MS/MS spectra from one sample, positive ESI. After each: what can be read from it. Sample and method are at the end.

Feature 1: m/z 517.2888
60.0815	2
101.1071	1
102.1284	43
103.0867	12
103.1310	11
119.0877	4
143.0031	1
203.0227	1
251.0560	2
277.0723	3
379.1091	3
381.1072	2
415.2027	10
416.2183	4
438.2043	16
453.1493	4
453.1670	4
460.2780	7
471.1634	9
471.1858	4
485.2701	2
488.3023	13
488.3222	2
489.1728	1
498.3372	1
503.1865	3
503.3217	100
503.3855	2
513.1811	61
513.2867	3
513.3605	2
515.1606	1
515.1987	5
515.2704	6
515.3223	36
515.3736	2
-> Small ions: 103.0867 C4H11N2O+, 102.1284 C6H16N+. Eluted at 0.6 min.

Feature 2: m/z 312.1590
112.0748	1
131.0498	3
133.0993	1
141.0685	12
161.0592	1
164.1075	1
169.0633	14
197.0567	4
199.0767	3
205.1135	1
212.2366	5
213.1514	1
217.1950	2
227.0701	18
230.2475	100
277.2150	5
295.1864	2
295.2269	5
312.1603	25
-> Tentative composition C19H22NO3+. Some main peaks are unassigned, so the spectrum may be mixed. Eluted at 0.8 min.

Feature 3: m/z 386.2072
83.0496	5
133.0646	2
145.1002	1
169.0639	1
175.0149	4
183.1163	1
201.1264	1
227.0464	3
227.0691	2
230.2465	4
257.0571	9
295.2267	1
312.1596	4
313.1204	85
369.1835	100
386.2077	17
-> Tentative composition C19H33NO5P+. Eluted at 0.8 min.
Assigned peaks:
386.2077 = C19H33NO5P+ (precursor)
369.1835 = C19H30O5P+ loss of NH3
313.1204 = C15H22O5P+ loss of C4H11N
257.0571 = C11H14O5P+
175.0149 = C6H8O4P+
83.0496 = C5H7O+

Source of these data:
Run type: pooled QC
Method: QTOF positive mode
Data set: Metabolomics Workbench ST000681 - GNPS - Retinal tissue knockout to study efflux of cholesterol (AGCA1/G1 double KO - TY and LysM cre)
Accession: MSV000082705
